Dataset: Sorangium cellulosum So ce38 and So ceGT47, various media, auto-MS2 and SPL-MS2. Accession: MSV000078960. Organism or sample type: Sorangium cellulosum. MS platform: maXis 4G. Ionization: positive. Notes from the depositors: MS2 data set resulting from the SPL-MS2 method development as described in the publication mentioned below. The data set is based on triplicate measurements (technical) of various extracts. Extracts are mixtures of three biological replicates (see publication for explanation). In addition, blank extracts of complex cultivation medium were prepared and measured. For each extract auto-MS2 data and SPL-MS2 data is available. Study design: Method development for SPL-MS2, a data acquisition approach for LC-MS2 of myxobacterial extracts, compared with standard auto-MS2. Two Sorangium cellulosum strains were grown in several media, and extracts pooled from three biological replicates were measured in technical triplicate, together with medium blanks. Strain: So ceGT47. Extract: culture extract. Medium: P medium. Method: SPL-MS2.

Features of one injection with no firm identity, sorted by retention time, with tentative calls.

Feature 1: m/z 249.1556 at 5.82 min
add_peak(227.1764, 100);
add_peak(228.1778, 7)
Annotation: Ion formula probably C12H22N2NaO2+. Another ion of the same compound would help confirm this. Some main peaks are unassigned, so the spectrum may be mixed.

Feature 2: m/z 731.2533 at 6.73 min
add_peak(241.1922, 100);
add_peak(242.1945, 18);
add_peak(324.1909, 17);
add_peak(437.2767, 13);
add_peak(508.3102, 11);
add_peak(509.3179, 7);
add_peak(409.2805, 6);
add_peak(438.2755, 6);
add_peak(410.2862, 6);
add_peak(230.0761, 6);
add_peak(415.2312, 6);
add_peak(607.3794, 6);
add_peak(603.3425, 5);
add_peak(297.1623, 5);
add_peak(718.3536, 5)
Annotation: Not annotated.

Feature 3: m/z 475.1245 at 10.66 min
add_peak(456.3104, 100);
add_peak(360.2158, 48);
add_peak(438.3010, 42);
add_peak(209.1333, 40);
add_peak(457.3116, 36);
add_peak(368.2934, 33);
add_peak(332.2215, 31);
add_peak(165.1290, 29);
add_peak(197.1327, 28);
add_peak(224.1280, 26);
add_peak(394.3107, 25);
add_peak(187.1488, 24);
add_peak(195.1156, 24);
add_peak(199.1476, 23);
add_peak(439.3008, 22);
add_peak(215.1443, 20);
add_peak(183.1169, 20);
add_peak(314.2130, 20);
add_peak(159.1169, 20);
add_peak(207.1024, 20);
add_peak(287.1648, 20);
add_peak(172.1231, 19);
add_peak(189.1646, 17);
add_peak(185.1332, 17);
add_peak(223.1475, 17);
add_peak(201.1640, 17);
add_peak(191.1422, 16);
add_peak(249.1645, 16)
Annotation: By mass alone: 159.1169 C12H15+.

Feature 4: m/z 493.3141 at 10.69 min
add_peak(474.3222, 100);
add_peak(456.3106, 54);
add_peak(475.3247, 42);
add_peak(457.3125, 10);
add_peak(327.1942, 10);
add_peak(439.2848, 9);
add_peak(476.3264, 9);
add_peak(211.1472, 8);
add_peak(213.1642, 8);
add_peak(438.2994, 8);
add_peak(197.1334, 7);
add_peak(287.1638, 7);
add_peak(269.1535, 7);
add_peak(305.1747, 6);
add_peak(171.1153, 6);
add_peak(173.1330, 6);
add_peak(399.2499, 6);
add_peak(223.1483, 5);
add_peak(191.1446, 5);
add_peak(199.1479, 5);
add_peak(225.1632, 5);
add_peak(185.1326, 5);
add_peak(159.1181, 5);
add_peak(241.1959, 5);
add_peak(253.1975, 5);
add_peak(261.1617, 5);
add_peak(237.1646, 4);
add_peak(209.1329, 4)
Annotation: Ion formula probably C28H45O7+. Some main peaks are unassigned, so the spectrum may be mixed.

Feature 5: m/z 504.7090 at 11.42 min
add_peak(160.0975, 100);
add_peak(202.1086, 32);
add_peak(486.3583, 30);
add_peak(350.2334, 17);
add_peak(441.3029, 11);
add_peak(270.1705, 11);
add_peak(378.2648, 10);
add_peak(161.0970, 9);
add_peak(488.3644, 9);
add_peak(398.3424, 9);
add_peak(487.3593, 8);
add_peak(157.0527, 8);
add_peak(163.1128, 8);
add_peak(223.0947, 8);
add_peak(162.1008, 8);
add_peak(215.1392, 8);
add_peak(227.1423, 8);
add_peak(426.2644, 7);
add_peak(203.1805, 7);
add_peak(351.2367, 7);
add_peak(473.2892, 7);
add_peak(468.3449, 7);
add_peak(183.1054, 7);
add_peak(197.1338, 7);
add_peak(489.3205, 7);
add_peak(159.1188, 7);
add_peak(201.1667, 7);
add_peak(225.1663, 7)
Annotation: By mass alone: 163.1128 C11H15O+, 160.0975 C7H14NO3+.

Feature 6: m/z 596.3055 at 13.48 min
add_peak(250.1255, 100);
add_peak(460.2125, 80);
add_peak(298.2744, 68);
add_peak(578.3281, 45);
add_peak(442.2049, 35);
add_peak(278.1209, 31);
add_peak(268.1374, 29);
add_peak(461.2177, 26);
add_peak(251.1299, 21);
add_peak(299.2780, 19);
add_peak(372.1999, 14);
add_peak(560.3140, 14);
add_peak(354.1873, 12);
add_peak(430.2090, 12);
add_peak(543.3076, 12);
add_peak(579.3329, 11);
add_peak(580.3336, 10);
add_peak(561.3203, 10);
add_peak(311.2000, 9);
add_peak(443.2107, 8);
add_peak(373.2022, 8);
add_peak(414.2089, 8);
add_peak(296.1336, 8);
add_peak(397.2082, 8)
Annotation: Candidate ion formulas, none certain: C25H51NNaO11S+ 0.10.
